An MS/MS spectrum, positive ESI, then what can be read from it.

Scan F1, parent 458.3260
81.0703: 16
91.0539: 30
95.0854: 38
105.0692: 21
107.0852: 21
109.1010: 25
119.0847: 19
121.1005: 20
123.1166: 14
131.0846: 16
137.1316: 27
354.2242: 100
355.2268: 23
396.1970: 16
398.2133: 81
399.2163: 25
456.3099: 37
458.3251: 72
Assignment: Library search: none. No confident formula. Small ions: 109.1010 C8H13+, 107.0852 C8H11+, 95.0854 C7H11+, 91.0539 C7H7+, 81.0703 C6H9+. It comes off at 13.7 min.

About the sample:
Organism or sample type: Tethya (sponge)
This injection: setting: Solomon Islands; method: C18 reversed phase, positive ESI, Bruker ImpactII Qq-TOF; extract: dichloromethane-methanol (1:1); material: frozen sponge tissue
Study: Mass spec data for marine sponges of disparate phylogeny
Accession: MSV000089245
